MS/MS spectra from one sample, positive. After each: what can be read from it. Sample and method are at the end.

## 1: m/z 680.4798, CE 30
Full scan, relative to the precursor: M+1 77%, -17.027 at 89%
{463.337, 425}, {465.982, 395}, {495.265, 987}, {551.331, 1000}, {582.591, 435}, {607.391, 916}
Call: Ion formula probably C42H67NO4P+. This scan alone may not settle the call. Estimated probability 0.70. tR 16.2 min.
Peak assignments: 495.265: C30H40O4P+; 607.391: C38H56O4P+ loss of C4H11N

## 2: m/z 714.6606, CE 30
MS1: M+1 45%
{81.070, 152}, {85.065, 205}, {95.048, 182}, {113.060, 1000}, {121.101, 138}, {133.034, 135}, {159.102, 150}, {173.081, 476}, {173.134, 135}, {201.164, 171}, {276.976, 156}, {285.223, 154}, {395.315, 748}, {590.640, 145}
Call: Small ions: 121.101 C9H13+, 113.060 C6H9O2+, 85.065 C5H9O+, 81.070 C6H9+. tR 16.2 min.

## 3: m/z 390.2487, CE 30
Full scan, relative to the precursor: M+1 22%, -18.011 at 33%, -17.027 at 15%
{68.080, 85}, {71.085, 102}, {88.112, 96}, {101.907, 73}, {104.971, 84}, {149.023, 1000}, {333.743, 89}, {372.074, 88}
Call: Small ions: 88.112 C5H14N+, 71.085 C5H11+. tR 16.1 min.

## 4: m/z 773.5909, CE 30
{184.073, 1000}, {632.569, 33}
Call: Ion formula probably C43H83NO8P+. The spectrum may be mixed. tR 16.1 min.

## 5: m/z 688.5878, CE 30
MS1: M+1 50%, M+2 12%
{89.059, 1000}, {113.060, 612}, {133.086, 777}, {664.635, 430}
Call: The ion is C43H78NO5+. This scan alone may not settle the call. Estimated probability 0.91. tR 16.2 min.
Peak assignments: 113.060: C6H9O2+

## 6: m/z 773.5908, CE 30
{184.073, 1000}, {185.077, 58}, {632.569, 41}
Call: Ion formula probably C43H83NO8P+. The spectrum may be mixed. tR 16.2 min.

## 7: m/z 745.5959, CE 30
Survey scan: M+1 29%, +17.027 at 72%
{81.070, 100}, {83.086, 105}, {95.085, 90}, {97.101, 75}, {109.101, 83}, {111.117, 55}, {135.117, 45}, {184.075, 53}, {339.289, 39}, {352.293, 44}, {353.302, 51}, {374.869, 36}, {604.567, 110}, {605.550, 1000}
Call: Small ions: 109.101 C8H13+, 97.101 C7H13+, 95.085 C7H11+, 83.086 C6H11+, 81.070 C6H9+. tR 16.2 min.

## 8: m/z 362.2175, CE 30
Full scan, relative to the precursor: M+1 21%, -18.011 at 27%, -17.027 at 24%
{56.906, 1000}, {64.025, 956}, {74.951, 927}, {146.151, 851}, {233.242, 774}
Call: Ion formula probably C17H32NO7+. This scan alone may not settle the call. Much of the strong signal is not assigned to this ion. tR 16.1 min.

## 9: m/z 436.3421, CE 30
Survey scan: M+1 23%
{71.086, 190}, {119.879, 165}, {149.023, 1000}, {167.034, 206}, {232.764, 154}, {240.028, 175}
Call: Likely formula C26H42O4 ([M+NH4]+, ion C26H46NO4+). Class: Benzene and substituted derivatives. Estimated probability 0.91. tR 16.1 min.
Structure candidates for C26H42O4 [M+NH4]+, most likely first: Dinonyl phthalate, CCCCCCCCCOC(=O)c1ccccc1C(=O)OCCCCCCCCC 0.11; Octyl decyl phthalate, CCCCCCCCCCOC(=O)c1ccccc1C(=O)OCCCCCCCC 0.05; 1-O-heptyl 2-O-undecyl benzene-1,2-dicarboxylate, CCCCCCCCCCCOC(=O)c1ccccc1C(=O)OCCCCCCC 0.04; bis(2-ethylheptyl) benzene-1,2-dicarboxylate, CCCCCC(CC)COC(=O)c1ccccc1C(=O)OCC(CC)CCCCC 0.03; none of these 0.77
Peak assignments: 71.086: C5H11+; 149.023: C8H5O3+; 167.034: C8H7O4+

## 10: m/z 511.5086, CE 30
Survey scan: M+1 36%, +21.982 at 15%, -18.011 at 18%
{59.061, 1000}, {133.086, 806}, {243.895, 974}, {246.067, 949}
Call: Ion formula probably C33H67O3+. This scan alone may not settle the call. Much of the strong signal is not assigned to this ion. tR 16.1 min.

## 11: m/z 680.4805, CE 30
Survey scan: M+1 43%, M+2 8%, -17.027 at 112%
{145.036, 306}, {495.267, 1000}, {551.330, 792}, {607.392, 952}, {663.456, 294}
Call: Ion formula probably C42H67NO4P+. This scan alone may not settle the call. tR 16.1 min.

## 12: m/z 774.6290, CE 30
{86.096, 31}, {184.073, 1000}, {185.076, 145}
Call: Likely the lipid PC O-36:2 (C44H86NO7P, [M+H]+). The selected precursor is its M+2 isotope peak. Estimated probability 0.75. The spectrum may be mixed. tR 16.1 min.

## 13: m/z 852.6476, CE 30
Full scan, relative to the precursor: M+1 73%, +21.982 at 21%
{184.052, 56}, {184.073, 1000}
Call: Likely formula C49H90NO8P ([M+H]+, ion C49H91NO8P+). Class: Glycerophospholipids. Estimated probability 0.89. tR 16.1 min.
Peak assignments: 184.073: C5H15NO4P+

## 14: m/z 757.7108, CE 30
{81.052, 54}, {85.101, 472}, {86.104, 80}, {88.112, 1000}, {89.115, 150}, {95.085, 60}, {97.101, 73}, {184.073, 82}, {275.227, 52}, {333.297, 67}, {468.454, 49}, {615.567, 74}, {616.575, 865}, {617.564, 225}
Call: Small ions: 97.101 C7H13+, 95.085 C7H11+, 88.112 C5H14N+, 85.101 C6H13+. The spectrum may be mixed. tR 16.1 min.

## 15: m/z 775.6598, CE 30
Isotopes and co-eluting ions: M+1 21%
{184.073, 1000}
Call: Tentatively the lipid SM 39:1;O2 (C44H89N2O6P, [M+H]+). The selected precursor is its M+2 isotope peak. Estimated probability 0.70. tR 16.1 min.

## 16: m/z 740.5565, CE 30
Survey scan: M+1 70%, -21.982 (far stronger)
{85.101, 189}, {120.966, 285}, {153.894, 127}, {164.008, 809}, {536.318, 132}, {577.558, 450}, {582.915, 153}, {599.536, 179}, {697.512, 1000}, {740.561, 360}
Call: Likely formula C40H80NO7P ([M+Na]+, ion C40H80NNaO7P+). Class: Glycerophospholipids. Estimated probability 0.76. tR 16.1 min.
Peak assignments: 85.101: C6H13+; 164.008: C2H8NNaO4P+; 599.536: C38H72NaO3+; 697.512: C38H75NaO7P+ loss of C2H5N; 740.561: precursor

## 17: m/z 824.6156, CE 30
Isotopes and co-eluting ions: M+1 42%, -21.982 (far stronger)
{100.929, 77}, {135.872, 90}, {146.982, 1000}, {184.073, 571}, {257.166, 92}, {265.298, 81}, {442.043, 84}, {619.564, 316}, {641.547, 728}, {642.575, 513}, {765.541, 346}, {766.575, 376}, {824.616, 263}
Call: Likely the lipid PC 37:1 (C45H88NO8P, [M+Na]+). Estimated probability 0.75. tR 16.2 min.
Peak assignments: 146.982: C2H5NaO4P+; 641.547: C40H74NaO4+; 765.541: C42H79NaO8P+ loss of C3H9N; 824.616: precursor

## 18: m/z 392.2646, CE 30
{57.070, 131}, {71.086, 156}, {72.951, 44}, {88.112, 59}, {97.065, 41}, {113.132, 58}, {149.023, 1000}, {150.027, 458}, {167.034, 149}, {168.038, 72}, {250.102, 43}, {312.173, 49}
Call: Small ions: 88.112 C5H14N+, 71.086 C5H11+, 57.070 C4H9+. The spectrum may be mixed. tR 16.1 min.

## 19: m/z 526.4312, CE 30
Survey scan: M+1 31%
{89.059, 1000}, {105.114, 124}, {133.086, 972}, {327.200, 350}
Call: Likely formula C27H56O8 ([M+NH4]+, ion C27H60NO8+). Class: Organooxygen compounds. Estimated probability 0.98. tR 16.2 min.
Structure candidates for C27H56O8 [M+NH4]+, most likely first: CCCCCCCCCCCCCOCCOCCOCCOCCOCCOCCOCCO 0.30; CC(C)CCCCCCCCCCOCCOCCOCCOCCOCCOCCOCCO 0.07; CCCCCCCCCCCC(C)OCCOCCOCCOCCOCCOCCOCCO (in silico) 0.04; none of these 0.59
Peak assignments: 327.200: C14H31O8+

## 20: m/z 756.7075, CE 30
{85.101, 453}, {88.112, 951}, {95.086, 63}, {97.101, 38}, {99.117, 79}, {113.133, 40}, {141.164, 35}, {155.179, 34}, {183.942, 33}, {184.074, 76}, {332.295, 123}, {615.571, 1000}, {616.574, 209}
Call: Candidate ion formulas, none certain: C46H94NO6+ (score 0.72, explains 62%). If C46H94NO6+: assigned ions: 332.295 C22H38NO+, 113.133 C8H17+, 99.117 C7H15+, 95.086 C7H11+, 85.101 C6H13+. The spectrum may be mixed. tR 16.1 min.

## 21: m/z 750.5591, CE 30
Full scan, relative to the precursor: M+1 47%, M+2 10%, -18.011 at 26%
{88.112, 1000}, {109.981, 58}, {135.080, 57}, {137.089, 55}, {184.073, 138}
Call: Small ions: 135.080 C9H11O+, 88.112 C5H14N+. tR 16.1 min.

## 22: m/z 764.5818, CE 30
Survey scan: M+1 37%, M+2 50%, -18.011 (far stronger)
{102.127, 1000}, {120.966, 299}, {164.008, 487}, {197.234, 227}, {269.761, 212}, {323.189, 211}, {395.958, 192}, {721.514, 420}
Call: Ion formula probably C48H78NO6+. This scan alone may not settle the call. Much of the strong signal is not assigned to this ion. tR 16.1 min.

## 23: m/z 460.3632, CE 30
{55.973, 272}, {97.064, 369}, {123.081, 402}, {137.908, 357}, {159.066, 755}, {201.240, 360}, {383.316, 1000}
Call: Ion formula probably C25H50NO6+. The spectrum may be mixed. tR 16.1 min.

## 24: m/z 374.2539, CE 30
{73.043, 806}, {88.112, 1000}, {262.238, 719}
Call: Ion formula probably C19H36NO6+. This scan alone may not settle the call. The spectrum may be mixed. tR 16.1 min.

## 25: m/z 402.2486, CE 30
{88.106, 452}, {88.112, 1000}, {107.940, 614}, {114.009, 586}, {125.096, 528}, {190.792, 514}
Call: Ion formula probably C20H36NO7+. This ion alone may not settle the call. Estimated probability 0.60. The spectrum may be mixed. tR 16.2 min.
Peak assignments: 88.112: C5H14N+; 125.096: C8H13O+

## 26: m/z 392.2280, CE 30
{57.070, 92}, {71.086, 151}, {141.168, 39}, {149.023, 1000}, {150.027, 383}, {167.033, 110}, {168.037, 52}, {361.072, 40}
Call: Ion formula probably C18H34NO8+. The call may need more than this one scan. Estimated probability 0.73. The spectrum may be mixed. tR 16.1 min.
Peak assignments: 57.070: C4H9+; 71.086: C5H11+; 149.023: C8H5O3+; 167.033: C8H7O4+

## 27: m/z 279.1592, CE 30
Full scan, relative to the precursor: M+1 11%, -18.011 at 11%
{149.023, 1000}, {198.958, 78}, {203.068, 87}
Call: Ion formula probably C16H23O4+. Class: Benzene and substituted derivatives. Estimated probability 0.68. tR 16.1 min.
Structure candidates for C16H22O4 [M+H]+, most likely first: Dibutyl phthalate, CCCCOC(=O)c1ccccc1C(=O)OCCCC 0.26; none of these 0.74
Peak assignments: 149.023: C8H5O3+

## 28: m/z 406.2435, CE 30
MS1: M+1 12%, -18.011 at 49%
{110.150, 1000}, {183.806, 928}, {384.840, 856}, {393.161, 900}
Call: Ion formula probably C19H36NO8+. This scan alone may not settle the call. Much of the strong signal is not assigned to this ion. tR 16.1 min.

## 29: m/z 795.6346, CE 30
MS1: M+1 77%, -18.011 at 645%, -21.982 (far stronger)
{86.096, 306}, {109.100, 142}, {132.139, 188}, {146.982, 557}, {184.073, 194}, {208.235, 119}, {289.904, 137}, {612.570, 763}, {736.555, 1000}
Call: The ion is C44H89N2NaO6P+. Estimated probability 0.94. tR 16.1 min.
Peak assignments: 86.096: C5H12N+; 109.100: C8H13+; 132.139: C7H18NO+; 146.982: C2H5NaO4P+; 612.570: C41H74NO2+

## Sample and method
Sample origin: Caenorhabditis elegans
MS platform: Thermo Orbitrap ID-X Tribrid
Study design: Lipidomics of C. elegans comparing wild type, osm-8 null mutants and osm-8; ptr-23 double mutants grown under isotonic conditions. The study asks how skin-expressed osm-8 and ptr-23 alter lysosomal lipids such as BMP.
Genotype: wild type
Medium: NGM plates with OP50, 51 mM NaCl
Method: positive mode lipidomics, C18
Material: whole worms (day 1 adults)
Time: day 1 adult
Project: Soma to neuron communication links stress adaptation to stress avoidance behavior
